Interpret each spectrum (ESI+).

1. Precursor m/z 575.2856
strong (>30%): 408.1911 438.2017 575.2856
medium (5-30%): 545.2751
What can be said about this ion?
Ion formula probably C32H39N4O6+. (p = 0.63). tR 299 s.
Peak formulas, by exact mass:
m/z 575.2856 C32H39N4O6+ precursor
m/z 545.2751 C31H37N4O5+
m/z 438.2017 C24H28N3O5+
m/z 408.1911 C23H26N3O4+

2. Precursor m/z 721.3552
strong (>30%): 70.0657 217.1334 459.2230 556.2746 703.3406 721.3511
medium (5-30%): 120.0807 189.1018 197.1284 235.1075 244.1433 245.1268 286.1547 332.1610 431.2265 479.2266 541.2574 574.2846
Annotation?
Ion formula probably C37H49N6O9+. (p = 0.51). tR 292 s.
Peak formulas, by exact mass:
m/z 721.3511 C37H49N6O9+ precursor
m/z 574.2846 C35H36N5O3+
m/z 556.2746 C28H38N5O7+
m/z 459.2230 C23H31N4O6+
m/z 332.1610 C17H22N3O4+
m/z 286.1547 C16H20N3O2+
m/z 235.1075 C12H15N2O3+
m/z 217.1334 C13H17N2O+
m/z 197.1284 C10H17N2O2+
m/z 189.1018 C11H13N2O+
m/z 120.0807 C8H10N+
m/z 70.0657 C4H8N+

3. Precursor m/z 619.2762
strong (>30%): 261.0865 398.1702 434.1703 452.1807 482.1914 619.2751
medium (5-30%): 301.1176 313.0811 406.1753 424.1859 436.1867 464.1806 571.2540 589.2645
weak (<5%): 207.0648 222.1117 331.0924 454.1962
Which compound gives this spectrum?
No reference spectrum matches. Ranked ion formulas (unconfirmed): C33H39N4O8+ (score 0.22, explains 100%). Mass differences fit CH2O to 589.2645. tR 295 s.

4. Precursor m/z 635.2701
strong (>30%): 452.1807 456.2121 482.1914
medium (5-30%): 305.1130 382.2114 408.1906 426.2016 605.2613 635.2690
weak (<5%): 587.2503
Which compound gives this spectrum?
Ion formula probably C33H39N4O9+. (p = 0.66). tR 297 s.
Peak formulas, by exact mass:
m/z 635.2690 C33H39N4O9+ precursor
m/z 605.2613 C32H37N4O8+
m/z 482.1914 C25H28N3O7+
m/z 456.2121 C24H30N3O6+
m/z 452.1807 C24H26N3O6+
m/z 426.2016 C23H28N3O5+
m/z 408.1906 C23H26N3O4+
m/z 382.2114 C22H28N3O3+
m/z 305.1130 C15H17N2O5+

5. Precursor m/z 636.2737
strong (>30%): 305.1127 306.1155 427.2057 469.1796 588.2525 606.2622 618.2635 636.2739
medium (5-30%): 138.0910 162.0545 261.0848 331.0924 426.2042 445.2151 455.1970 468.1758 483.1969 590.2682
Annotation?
Ion formula probably C33H39N4O9+. The selected precursor is its M+1 isotope peak. (p = 0.72). tR 299 s.

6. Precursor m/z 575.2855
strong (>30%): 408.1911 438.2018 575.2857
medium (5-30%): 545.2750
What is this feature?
Ion formula probably C32H39N4O6+. (p = 0.63). tR 300 s.
Peak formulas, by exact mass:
m/z 575.2857 C32H39N4O6+ precursor
m/z 545.2750 C31H37N4O5+
m/z 438.2018 C24H28N3O5+
m/z 408.1911 C23H26N3O4+

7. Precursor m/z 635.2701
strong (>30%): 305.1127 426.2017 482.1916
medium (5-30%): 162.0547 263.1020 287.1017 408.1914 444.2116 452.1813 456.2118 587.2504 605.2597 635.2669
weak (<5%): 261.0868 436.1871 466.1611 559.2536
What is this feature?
Ion formula probably C33H39N4O9+. A better scan would help confirm this. (p = 0.71). tR 295 s.
Peak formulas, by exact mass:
m/z 635.2669 C33H39N4O9+ precursor
m/z 605.2597 C32H37N4O8+
m/z 587.2504 C32H35N4O7+
m/z 482.1916 C25H28N3O7+
m/z 456.2118 C24H30N3O6+
m/z 452.1813 C24H26N3O6+
m/z 444.2116 C23H30N3O6+
m/z 426.2017 C23H28N3O5+
m/z 408.1914 C23H26N3O4+
m/z 305.1127 C15H17N2O5+
m/z 287.1017 C15H15N2O4+
m/z 263.1020 C13H15N2O4+
m/z 261.0868 C13H13N2O4+
m/z 162.0547 C9H8NO2+

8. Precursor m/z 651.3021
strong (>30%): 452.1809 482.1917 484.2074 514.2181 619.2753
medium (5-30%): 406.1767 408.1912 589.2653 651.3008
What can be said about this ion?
Ion C33H40N8NaO5+, likely [M+Na]+ of C33H40N8O5; structure open. (p = 0.74). tR 301 s.
Peak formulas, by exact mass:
m/z 651.3008 C33H40N8NaO5+ precursor
m/z 619.2753 C32H36N8NaO4+
m/z 452.1809 C23H23N7NaO2+

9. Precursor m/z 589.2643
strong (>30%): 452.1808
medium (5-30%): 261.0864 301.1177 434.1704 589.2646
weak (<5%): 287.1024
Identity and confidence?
Ion C32H37N4O7+, likely [M+H]+ of C32H36N4O7; structure open. (p = 0.83). tR 297 s.
Peak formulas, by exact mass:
m/z 589.2646 C32H37N4O7+ precursor
m/z 452.1808 C24H26N3O6+
m/z 434.1704 C24H24N3O5+
m/z 301.1177 C16H17N2O4+
m/z 261.0864 C13H13N2O4+

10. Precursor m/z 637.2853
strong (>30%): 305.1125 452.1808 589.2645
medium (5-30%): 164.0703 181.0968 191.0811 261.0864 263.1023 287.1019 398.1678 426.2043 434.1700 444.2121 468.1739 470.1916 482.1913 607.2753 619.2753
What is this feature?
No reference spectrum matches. No confident formula. Mass differences fit H2O to 619.2753, CH2O to 607.2753. tR 296 s.

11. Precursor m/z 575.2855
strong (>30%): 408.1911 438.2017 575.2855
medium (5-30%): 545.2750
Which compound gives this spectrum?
Ion formula probably C32H39N4O6+. (p = 0.63). tR 301 s.
Peak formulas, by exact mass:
m/z 575.2855 C32H39N4O6+ precursor
m/z 545.2750 C31H37N4O5+
m/z 438.2017 C24H28N3O5+
m/z 408.1911 C23H26N3O4+

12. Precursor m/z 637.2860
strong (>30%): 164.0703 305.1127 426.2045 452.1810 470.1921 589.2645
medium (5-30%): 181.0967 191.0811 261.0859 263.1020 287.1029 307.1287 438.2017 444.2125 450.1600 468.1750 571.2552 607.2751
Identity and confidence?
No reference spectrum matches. Ranked ion formulas (unconfirmed): C33H41N4O9+ (score 0.12, explains 97%). Mass differences fit CH2O to 607.2751. tR 298 s.

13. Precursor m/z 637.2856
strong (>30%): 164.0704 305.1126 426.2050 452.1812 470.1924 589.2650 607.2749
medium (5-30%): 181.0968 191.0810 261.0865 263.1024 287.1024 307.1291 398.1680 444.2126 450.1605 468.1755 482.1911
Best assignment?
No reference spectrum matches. No confident formula. Mass differences fit CH2O to 607.2749. tR 299 s.

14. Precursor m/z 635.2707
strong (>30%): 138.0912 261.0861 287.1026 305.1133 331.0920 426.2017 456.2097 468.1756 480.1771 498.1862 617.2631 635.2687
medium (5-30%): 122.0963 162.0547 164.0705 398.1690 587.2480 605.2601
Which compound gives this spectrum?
Ion C33H39N4O9+, likely [M+H]+ of C33H38N4O9; structure open. A better scan would help confirm this. (p = 0.86). tR 292 s.
Peak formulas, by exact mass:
m/z 635.2687 C33H39N4O9+ precursor
m/z 617.2631 C33H37N4O8+
m/z 605.2601 C32H37N4O8+
m/z 587.2480 C32H35N4O7+
m/z 498.1862 C25H28N3O8+
m/z 480.1771 C25H26N3O7+
m/z 468.1756 C24H26N3O7+
m/z 426.2017 C23H28N3O5+
m/z 331.0920 C16H15N2O6+
m/z 305.1133 C15H17N2O5+
m/z 287.1026 C15H15N2O4+
m/z 261.0861 C13H13N2O4+
m/z 164.0705 C9H10NO2+
m/z 162.0547 C9H8NO2+
m/z 138.0912 C8H12NO+
m/z 122.0963 C8H12N+

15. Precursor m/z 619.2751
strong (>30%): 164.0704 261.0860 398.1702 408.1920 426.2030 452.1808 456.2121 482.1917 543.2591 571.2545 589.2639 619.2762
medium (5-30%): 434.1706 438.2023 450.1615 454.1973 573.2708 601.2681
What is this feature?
Ion formula probably C33H39N4O8+. A better scan would help confirm this. (p = 0.74). tR 302 s.
Peak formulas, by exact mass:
m/z 619.2762 C33H39N4O8+ precursor
m/z 601.2681 C33H37N4O7+
m/z 589.2639 C32H37N4O7+
m/z 573.2708 C32H37N4O6+
m/z 571.2545 C32H35N4O6+
m/z 543.2591 C31H35N4O5+
m/z 482.1917 C25H28N3O7+
m/z 456.2121 C24H30N3O6+
m/z 454.1973 C24H28N3O6+
m/z 452.1808 C24H26N3O6+
m/z 438.2023 C24H28N3O5+
m/z 434.1706 C24H24N3O5+
m/z 426.2030 C23H28N3O5+
m/z 408.1920 C23H26N3O4+
m/z 398.1702 C21H24N3O5+
m/z 261.0860 C13H13N2O4+
m/z 164.0704 C9H10NO2+

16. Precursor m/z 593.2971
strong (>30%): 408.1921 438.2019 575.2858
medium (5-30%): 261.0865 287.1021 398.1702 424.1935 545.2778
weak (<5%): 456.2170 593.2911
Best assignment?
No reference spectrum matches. Ranked ion formulas (unconfirmed): C32H41N4O7+ (score 0.23, explains 98%). Mass differences fit H2O to 575.2858. tR 301 s.

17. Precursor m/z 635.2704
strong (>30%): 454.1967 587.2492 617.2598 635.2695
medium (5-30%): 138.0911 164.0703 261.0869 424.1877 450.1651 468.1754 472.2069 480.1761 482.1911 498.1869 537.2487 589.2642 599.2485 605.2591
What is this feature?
Ion C33H39N4O9+, likely [M+H]+ of C33H38N4O9; structure open. A better scan would help confirm this. (p = 0.86). tR 301 s.
Peak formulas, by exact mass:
m/z 635.2695 C33H39N4O9+ precursor
m/z 617.2598 C33H37N4O8+
m/z 605.2591 C32H37N4O8+
m/z 599.2485 C33H35N4O7+
m/z 589.2642 C32H37N4O7+
m/z 587.2492 C32H35N4O7+
m/z 498.1869 C25H28N3O8+
m/z 482.1911 C25H28N3O7+
m/z 480.1761 C25H26N3O7+
m/z 472.2069 C24H30N3O7+
m/z 468.1754 C24H26N3O7+
m/z 454.1967 C24H28N3O6+
m/z 450.1651 C24H24N3O6+
m/z 424.1877 C23H26N3O5+
m/z 261.0869 C13H13N2O4+
m/z 164.0703 C9H10NO2+
m/z 138.0911 C8H12NO+

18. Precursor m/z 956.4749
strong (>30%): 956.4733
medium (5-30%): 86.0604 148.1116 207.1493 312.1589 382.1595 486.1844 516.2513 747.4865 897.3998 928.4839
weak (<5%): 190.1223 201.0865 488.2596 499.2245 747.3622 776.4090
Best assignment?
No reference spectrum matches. No confident formula. Mass differences fit CO to 928.4839, C3H9N to 897.3998, C6H12O6 to 776.4090. Low-mass fragments fit 148.1116 C10H14N+, 86.0604 C4H8NO+. tR 301 s.

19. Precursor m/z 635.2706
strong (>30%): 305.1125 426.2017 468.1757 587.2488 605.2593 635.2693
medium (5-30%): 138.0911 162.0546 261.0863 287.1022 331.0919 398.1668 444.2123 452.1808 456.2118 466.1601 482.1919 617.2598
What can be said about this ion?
Ion formula probably C33H39N4O9+. A better scan would help confirm this. (p = 0.72). tR 298 s.
Peak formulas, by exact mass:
m/z 635.2693 C33H39N4O9+ precursor
m/z 617.2598 C33H37N4O8+
m/z 605.2593 C32H37N4O8+
m/z 587.2488 C32H35N4O7+
m/z 482.1919 C25H28N3O7+
m/z 468.1757 C24H26N3O7+
m/z 466.1601 C24H24N3O7+
m/z 456.2118 C24H30N3O6+
m/z 452.1808 C24H26N3O6+
m/z 444.2123 C23H30N3O6+
m/z 426.2017 C23H28N3O5+
m/z 331.0919 C16H15N2O6+
m/z 305.1125 C15H17N2O5+
m/z 287.1022 C15H15N2O4+
m/z 261.0863 C13H13N2O4+
m/z 162.0546 C9H8NO2+
m/z 138.0911 C8H12NO+

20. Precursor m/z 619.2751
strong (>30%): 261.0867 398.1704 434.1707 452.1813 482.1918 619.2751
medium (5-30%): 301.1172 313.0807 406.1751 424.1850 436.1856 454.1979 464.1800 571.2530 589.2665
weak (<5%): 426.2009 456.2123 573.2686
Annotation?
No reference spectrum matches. Ranked ion formulas (unconfirmed): C33H39N4O8+ (score 0.12, explains 98%). Mass differences fit CH2O to 589.2665. tR 299 s.

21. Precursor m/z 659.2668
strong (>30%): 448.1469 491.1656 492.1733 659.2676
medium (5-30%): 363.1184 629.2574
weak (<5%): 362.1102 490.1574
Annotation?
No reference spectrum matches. Ranked ion formulas (unconfirmed): C29H43N2O15+ (score 0.09, explains 98%). Mass differences fit CH2O to 629.2574. tR 302 s.

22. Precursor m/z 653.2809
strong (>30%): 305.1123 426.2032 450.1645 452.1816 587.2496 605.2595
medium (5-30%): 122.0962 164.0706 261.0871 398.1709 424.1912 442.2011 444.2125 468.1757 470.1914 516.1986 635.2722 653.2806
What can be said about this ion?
Ion formula probably C33H41N4O10+. Another ion of the same compound would help confirm this. (p = 0.55). tR 292 s.
Peak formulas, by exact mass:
m/z 653.2806 C33H41N4O10+ precursor
m/z 635.2722 C33H39N4O9+
m/z 605.2595 C32H37N4O8+
m/z 587.2496 C32H35N4O7+
m/z 516.1986 C25H30N3O9+
m/z 470.1914 C24H28N3O7+
m/z 468.1757 C24H26N3O7+
m/z 452.1816 C24H26N3O6+
m/z 444.2125 C23H30N3O6+
m/z 442.2011 C28H28NO4+
m/z 426.2032 C23H28N3O5+
m/z 398.1709 C21H24N3O5+
m/z 305.1123 C15H17N2O5+
m/z 261.0871 C13H13N2O4+
m/z 164.0706 C9H10NO2+
m/z 122.0962 C8H12N+

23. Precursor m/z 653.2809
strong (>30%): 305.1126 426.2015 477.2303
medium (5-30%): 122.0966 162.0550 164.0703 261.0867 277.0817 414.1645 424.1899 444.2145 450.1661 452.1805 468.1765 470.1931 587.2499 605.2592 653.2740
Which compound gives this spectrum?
Ion formula probably C33H41N4O10+. Another ion of the same compound would help confirm this. (p = 0.62). tR 293 s.
Peak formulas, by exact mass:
m/z 605.2592 C32H37N4O8+
m/z 587.2499 C32H35N4O7+
m/z 470.1931 C24H28N3O7+
m/z 468.1765 C24H26N3O7+
m/z 452.1805 C24H26N3O6+
m/z 450.1661 C24H24N3O6+
m/z 444.2145 C23H30N3O6+
m/z 426.2015 C23H28N3O5+
m/z 305.1126 C15H17N2O5+
m/z 277.0817 C13H13N2O5+
m/z 261.0867 C13H13N2O4+
m/z 164.0703 C9H10NO2+
m/z 162.0550 C9H8NO2+
m/z 122.0966 C8H12N+

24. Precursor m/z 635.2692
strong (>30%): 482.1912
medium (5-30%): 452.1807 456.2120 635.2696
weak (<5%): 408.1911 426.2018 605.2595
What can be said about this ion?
Ion formula probably C33H39N4O9+. (p = 0.66). tR 296 s.
Peak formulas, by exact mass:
m/z 635.2696 C33H39N4O9+ precursor
m/z 482.1912 C25H28N3O7+
m/z 456.2120 C24H30N3O6+
m/z 452.1807 C24H26N3O6+
m/z 408.1911 C23H26N3O4+

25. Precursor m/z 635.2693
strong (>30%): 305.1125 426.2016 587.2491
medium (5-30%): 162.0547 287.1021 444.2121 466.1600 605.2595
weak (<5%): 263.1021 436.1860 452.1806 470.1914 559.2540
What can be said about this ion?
Ion formula probably C33H39N4O9+. A better scan would help confirm this. (p = 0.66). tR 294 s.
Peak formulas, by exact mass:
m/z 605.2595 C32H37N4O8+
m/z 587.2491 C32H35N4O7+
m/z 559.2540 C31H35N4O6+
m/z 466.1600 C24H24N3O7+
m/z 444.2121 C23H30N3O6+
m/z 426.2016 C23H28N3O5+
m/z 305.1125 C15H17N2O5+
m/z 287.1021 C15H15N2O4+
m/z 263.1021 C13H15N2O4+
m/z 162.0547 C9H8NO2+

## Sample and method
Source: Selaginella kraussiana
Instrument: Orbitrap Fusion
Setting: botanical garden, adult live plants
Data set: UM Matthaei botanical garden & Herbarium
